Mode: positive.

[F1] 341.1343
111.0442 50 C6H7O2+
234.0764 54 C12H12NO4+
234.1133 58 C13H16NO3+
251.1034 53 C12H15N2O4+ (loss of C3H6O3)
277.1175 94 C14H17N2O4+ (loss of CH2O2 + H2O)
278.1023 99 C14H16NO5+ (loss of CH5NO2)
279.1343 56 C14H19N2O4+ (loss of CH2O3)
295.0926 71 C13H15N2O6+ (loss of C2H6O)
295.1292 95 C14H19N2O5+ (loss of CH2O2)
296.1149 65
305.0768 55
305.1123 127
306.0999 132
323.0877 182
323.1239 311 C15H19N2O6+ (loss of H2O)
323.1632 62
324.1118 226
341.1365 999 C15H21N2O7+ precursor
Ion C15H21N2O7+, likely [M+H]+ of C15H20N2O7; structure open. Class: Carboxylic acids and derivatives. Elutes at 1.0 min.

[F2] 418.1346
229.0858 210 C14H13O3+
245.0799 278
273.0759 286 C15H13O5+
273.1101 267
291.0864 334 C15H15O6+
301.0711 254 C16H13O6+
301.1084 239
319.0816 502 C16H15O7+ (loss of CH9NO4)
319.1180 322
337.0920 703 C16H17O8+ (loss of CH7NO3)
337.1285 247
347.0768 438 C17H15O8+ (loss of H9NO3)
347.1080 374
355.0988 315
365.0866 853 C17H17O9+ (loss of 2 H2O + NH3)
365.1247 382
383.0970 999 C17H19O10+ (loss of H2O + NH3)
401.1028 260
Ion formula probably C17H24NO11+. Elutes at 1.3 min.

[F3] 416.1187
229.0864 260 C14H13O3+
245.0793 271
289.0707 248 C15H13O6+
289.1071 311 C16H17O5+
299.0917 354
317.0651 371 C16H13O7+ (loss of CH9NO4)
317.1028 643
335.0766 501 C16H15O8+ (loss of CH7NO3)
335.1137 675
345.0970 424
353.0846 332
353.1239 321
363.0709 504 C17H15O9+ (loss of 2 H2O + NH3)
363.1079 875
381.0819 704 C17H17O10+ (loss of H2O + NH3)
381.1194 999
399.0938 519
399.1418 314
Ion C17H22NO11+, likely [M+NH4]+ of C17H18O11; structure open. Elutes at 1.4 min.

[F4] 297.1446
124.0759 54 C7H10NO+
162.0918 40 C10H12NO+
190.0861 50 C11H12NO2+
208.0972 40 C11H14NO3+ (loss of C3H7NO2)
234.0755 59 C12H12NO4+ (loss of C2H9NO)
234.1127 57 C13H16NO3+ (loss of CH5NO2)
235.1081 69 C12H15N2O3+ (loss of C2H6O2)
251.1044 68
251.1390 53 C13H19N2O3+ (loss of CH2O2)
252.1249 56
261.0872 41
261.1255 65
262.1056 55
279.0979 238
279.1346 231 C14H19N2O4+ (loss of H2O)
280.0823 70
280.1211 117
297.1461 999 C14H21N2O5+ precursor
The ion is C14H21N2O5+. Elutes at 1.7 min.

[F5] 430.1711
257.0810 224
285.1122 261 C17H17O4+
303.0862 296 C16H15O6+
303.1227 245 C17H19O5+
313.1071 293 C18H17O5+
321.0974 223 C16H17O7+
331.0810 448 C17H15O7+ (loss of C2H13NO3)
331.1179 437 C18H19O6+ (loss of CH9NO4)
349.0920 545 C17H17O8+ (loss of C2H11NO2)
349.1292 415 C18H21O7+ (loss of CH7NO3)
359.0757 273
359.1136 402 C19H19O7+ (loss of H9NO3)
367.1035 386 C17H19O9+ (loss of C2H9NO)
377.0862 621
377.1244 620 C19H21O8+ (loss of 2 H2O + NH3)
395.0980 999
395.1359 509
413.1009 437
Ion C19H28NO10+, likely [M+NH4]+ of C19H24O10; structure open. Elutes at 2.1 min.

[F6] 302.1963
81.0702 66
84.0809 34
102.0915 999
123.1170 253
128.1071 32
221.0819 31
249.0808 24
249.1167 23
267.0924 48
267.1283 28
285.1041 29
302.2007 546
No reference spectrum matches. Formula candidates: C15H28NO5+ 0.71. If right, neutral C15H27NO5, [M+H]+. Under C15H28NO5+: assigned ions: 123.1170 C9H15+, 102.0915 C5H12NO+, 81.0702 C6H9+. Elutes at 2.1 min.

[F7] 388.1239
217.0863 249 C13H13O3+
243.1019 284 C15H15O3+
261.0756 301 C14H13O5+
261.1118 303 C15H17O4+
271.0968 352
279.0865 238 C14H15O6+
289.0714 380 C15H13O6+ (loss of CH9NO4)
289.1075 602
307.0815 759 C15H15O7+ (loss of CH7NO3)
307.1182 603
317.1021 526
325.0925 487 C15H17O8+ (loss of CH5NO2)
335.0760 641 C16H15O8+ (loss of 2 H2O + NH3)
335.1129 999
353.0867 921 C16H17O9+ (loss of H2O + NH3)
353.1239 944
371.0919 414
371.1404 331
Ion C16H22NO10+, likely [M+NH4]+ of C16H18O10; structure open. Elutes at 2.2 min.

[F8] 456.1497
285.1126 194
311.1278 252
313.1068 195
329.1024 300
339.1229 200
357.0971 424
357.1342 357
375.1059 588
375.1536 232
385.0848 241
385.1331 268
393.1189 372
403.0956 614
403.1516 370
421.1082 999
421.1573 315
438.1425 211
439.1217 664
Ion formula probably C20H26NO11+. Elutes at 2.6 min.

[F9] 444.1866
285.1123 254 C17H17O4+
299.0914 265 C17H15O5+
299.1281 271 C18H19O4+
317.1020 387 C17H17O6+
327.1228 359 C19H19O5+
345.0964 525 C18H17O7+ (loss of C2H13NO3)
345.1341 512 C19H21O6+ (loss of CH9NO4)
363.1072 716 C18H19O8+ (loss of C2H11NO2)
363.1453 383
373.0909 340
373.1291 476 C20H21O7+ (loss of H9NO3)
381.1163 444
391.1014 772
391.1404 628
409.1134 999
409.1534 474
427.1176 357
444.1858 251 C20H30NO10+ precursor
Ion C20H30NO10+, likely [M+NH4]+ of C20H26O10; structure open. Elutes at 3.0 min.

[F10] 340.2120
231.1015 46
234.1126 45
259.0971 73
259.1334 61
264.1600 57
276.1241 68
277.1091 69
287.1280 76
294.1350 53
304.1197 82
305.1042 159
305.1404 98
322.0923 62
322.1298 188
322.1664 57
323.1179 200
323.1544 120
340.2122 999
Ion formula probably C18H30NO5+. This spectrum alone may not be enough to confirm it. Elutes at 3.3 min.

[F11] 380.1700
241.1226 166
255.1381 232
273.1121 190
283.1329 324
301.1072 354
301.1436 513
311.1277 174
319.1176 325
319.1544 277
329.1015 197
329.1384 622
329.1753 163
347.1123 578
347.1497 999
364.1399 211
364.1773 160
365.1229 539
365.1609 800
Ion formula probably C19H26NO7+. Another ion of the same compound would help confirm this. Elutes at 4.3 min.

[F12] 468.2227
89.0598 999 C4H9O2+
133.0861 559 C6H13O3+
323.1649 239 C21H23O3+
341.1381 300 C20H21O5+
341.1757 236 C21H25O4+
351.1596 239 C22H23O4+
369.1320 225
369.1702 515 C22H25O5+ (loss of CH9NO4)
387.1425 491
387.1816 492 C22H27O6+ (loss of CH7NO3)
397.1660 392 C23H25O6+ (loss of H9NO3)
405.1483 315
415.1358 348
415.1758 702 C23H27O7+ (loss of 2 H2O + NH3)
433.1373 765
433.1996 623
451.1487 425
451.2042 253
Ion C23H34NO9+, likely [M+NH4]+ of C23H30O9; structure open. Elutes at 5.2 min.

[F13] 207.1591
83.0857 66 C6H11+
89.0598 999 C4H9O2+
101.0961 109 C6H13O+
105.0705 22
107.0702 24
119.0856 32
133.0861 144 C6H13O3+ (loss of C4H10O)
133.1008 26
145.1224 28
147.0655 31
147.0800 32
147.1171 27
149.0965 29
151.0964 93 C6H15O4+ (loss of C4H8)
161.0963 48
165.0908 24
189.0894 27
189.1276 22
[M+H]+ of C10H22O4; best candidate, uncertain: Triethylene glycol monobutyl ether, CCCCOCCOCCOCCO. Class: Organooxygen compounds. Elutes at 5.2 min.
Ranked candidates for C10H22O4 [M+H]+: Triethylene glycol monobutyl ether, CCCCOCCOCCOCCO (0.63); none of these (0.37)

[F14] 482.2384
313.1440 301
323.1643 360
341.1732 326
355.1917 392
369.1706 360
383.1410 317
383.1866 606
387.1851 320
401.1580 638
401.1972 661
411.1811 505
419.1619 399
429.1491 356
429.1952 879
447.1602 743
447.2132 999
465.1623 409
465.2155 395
Ion C24H36NO9+, likely [M+NH4]+ of C24H32O9; structure open. Elutes at 6.0 min.

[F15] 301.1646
83.0493 146 C5H7O+
99.0442 537 C5H7O2+
101.0598 108 C5H9O2+
119.0856 22 C9H11+
137.0964 22 C9H13O+
155.1068 59 C9H15O2+
169.1011 20
183.1019 184 C10H15O3+
203.1278 211 C10H19O4+ (loss of C5H6O2)
213.1277 20
217.1072 145 C10H17O5+ (loss of C5H8O)
227.1069 21
241.1229 21
255.1393 35
266.1469 22
283.1342 21
283.1743 33
301.1651 999 C15H25O6+ precursor
Ion formula probably C15H25O6+. Elutes at 6.5 min.

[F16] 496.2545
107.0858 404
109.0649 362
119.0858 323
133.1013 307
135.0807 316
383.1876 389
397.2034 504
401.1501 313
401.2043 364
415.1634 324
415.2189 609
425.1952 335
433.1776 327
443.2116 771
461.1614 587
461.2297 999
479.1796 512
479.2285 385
Ion formula probably C25H38NO9+. Elutes at 6.7 min.

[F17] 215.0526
99.0441 287
115.0392 28
155.1068 58
183.1017 192
197.0419 28
198.0498 999 C13H10S+•
215.0526 831 C13H11OS+ precursor
Ion formula probably C13H11OS+. This spectrum alone may not be enough to confirm it. Elutes at 7.1 min.
Ranked candidates for C13H10OS [M+H]+: 9H-thioxanthene 10-oxide, O=S1c2ccccc2Cc2ccccc21 (0.13); 1-methyldibenzothiophene 5-oxide, Cc1cccc2c1-c1ccccc1S2=O (0.07); 2-methyldibenzothiophene 5-oxide, Cc1ccc2c(c1)-c1ccccc1S2=O (0.06); none of these (0.74)

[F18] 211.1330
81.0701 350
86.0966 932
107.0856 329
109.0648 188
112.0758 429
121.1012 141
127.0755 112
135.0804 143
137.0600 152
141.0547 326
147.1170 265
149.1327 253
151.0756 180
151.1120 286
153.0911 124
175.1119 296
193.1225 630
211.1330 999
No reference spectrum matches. No formula scored well. Precursor loses H2O to 193.1225, 2 H2O to 175.1119, C2H4O2 to 151.1120, CH2O2 + H2O to 147.1170. Low-mass fragments fit 153.0911 C9H13O2+, 151.1120 C10H15O+, 151.0756 C9H11O2+, 149.1327 C11H17+, 147.1170 C11H15+, 141.0547 C7H9O3+, 137.0600 C8H9O2+, 135.0804 C9H11O+, 127.0755 C7H11O2+, 121.1012 C9H13+, 109.0648 C7H9O+, 107.0856 C8H11+, 86.0966 C5H12N+, 81.0701 C6H9+. Possible markers: 86.0966 (leucine or isoleucine immonium). Elutes at 7.6 min.

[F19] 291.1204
81.0702 105 C6H9+
93.0701 102 C7H9+
107.0854 107 C8H11+
149.1328 198 C11H17+
157.1012 86 C12H13+
167.1434 114 C11H19O+
171.1175 102 C13H15+
173.1325 85 C13H17+
185.1319 110
211.1690 238
227.1431 86
231.1003 339 C12H16NaO3+ (loss of C2H4O2)
231.1375 152
245.1535 266
273.1484 298
273.1840 203
273.2120 130
291.1208 999 C14H20NaO5+ precursor
Ion formula probably C14H20NaO5+. Elutes at 7.6 min.

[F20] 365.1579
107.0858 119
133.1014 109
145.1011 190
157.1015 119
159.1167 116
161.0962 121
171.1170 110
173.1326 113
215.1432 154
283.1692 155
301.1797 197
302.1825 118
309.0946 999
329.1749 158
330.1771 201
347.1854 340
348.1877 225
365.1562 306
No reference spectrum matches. No formula scored well. Precursor loses C4H8 to 309.0946. Low-mass fragments fit 173.1326 C13H17+, 171.1170 C13H15+, 159.1167 C12H15+, 157.1015 C12H13+, 145.1011 C11H13+, 133.1014 C10H13+, 107.0858 C8H11+. Elutes at 7.7 min.

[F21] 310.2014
83.0857 82 C6H11+
135.0804 83 C9H11O+
145.1013 107 C11H13+
165.0912 221 C10H13O2+
177.0912 132 C11H13O2+
187.1484 99 C14H19+
189.1274 144 C13H17O+
191.1068 273 C12H15O2+
217.1226 303 C14H17O2+ (loss of C3H11NO2)
219.1018 999
229.1589 175 C16H21O+ (loss of CH7NO3)
237.1122 180 C13H17O4+ (loss of C4H11N)
247.1695 762 C16H23O2+ (loss of CH5NO2)
257.1538 191 C17H21O2+ (loss of 2 H2O + NH3)
275.1642 875 C17H23O3+ (loss of H2O + NH3)
293.1384 401
293.1746 457 C17H25O4+ (loss of NH3)
310.2012 596 C17H28NO4+ precursor
Ion C17H28NO4+, likely [M+NH4]+ of C17H24O4; structure open. Elutes at 7.7 min.

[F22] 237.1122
81.0702 129 C6H9+
105.0336 613 C7H5O+
107.0857 138 C8H11+
109.0649 144 C7H9O+
119.0492 263 C8H7O+
145.1013 242 C11H13+ (loss of C2H4O4)
163.0755 486 C10H11O2+ (loss of C3H6O2)
163.1117 124 C11H15O+ (loss of C2H2O3)
173.0964 203 C12H13O+ (loss of CH2O2 + H2O)
173.1327 155
175.1119 147 C12H15O+ (loss of CH2O3)
181.0497 185 C9H9O4+ (loss of C4H8)
191.1068 152 C12H15O2+ (loss of CH2O2)
191.1430 117
192.1384 999
219.1024 167 C13H15O3+ (loss of H2O)
219.1380 243
237.1120 198 C13H17O4+ precursor
The ion is C13H17O4+. This scan alone may not settle the call. Elutes at 7.7 min.

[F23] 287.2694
107.0855 32
145.1013 29
159.1169 38
171.1166 36
187.1117 32
199.1118 31
213.1281 33
226.2166 999 C14H28NO+ (loss of C2H7NO)
227.1071 32
227.1427 44
229.1223 32
231.0762 65
238.1152 43
241.1595 51
269.1186 78
269.1539 121
270.2430 113 C16H32NO2+ (loss of NH3)
287.2706 236 C16H35N2O2+ precursor
Ion formula probably C16H35N2O2+. This spectrum alone may not be enough to confirm it. Elutes at 7.8 min.
Ranked candidates for C16H34N2O2 [M+H]+: N-[2-(2-hydroxyethylamino)ethyl]dodecanamide, CCCCCCCCCCCC(=O)NCCNCCO (0.29); none of these (0.71)

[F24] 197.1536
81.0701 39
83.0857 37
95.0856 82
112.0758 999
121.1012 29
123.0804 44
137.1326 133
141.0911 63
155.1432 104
Ion C12H21O2+, likely [M+H]+ of C12H20O2; structure open. Some main peaks are unassigned, so the spectrum may be mixed. Elutes at 7.8 min.

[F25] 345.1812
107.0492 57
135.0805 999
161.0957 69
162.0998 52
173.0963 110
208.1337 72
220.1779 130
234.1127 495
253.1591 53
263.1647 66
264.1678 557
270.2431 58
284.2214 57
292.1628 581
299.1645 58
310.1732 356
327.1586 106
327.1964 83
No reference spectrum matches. No formula scored well. Low-mass fragments fit 135.0805 C9H11O+, 107.0492 C7H7O+. Elutes at 8.0 min.

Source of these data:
Source given for the study: Ocean Environmental Samples
MS platform: Q Exactive
Method: Q Exactive LC-MS
Title: 220420 PlumesBlooms EnvMetabOrbi
Keywords: Ocean
MassIVE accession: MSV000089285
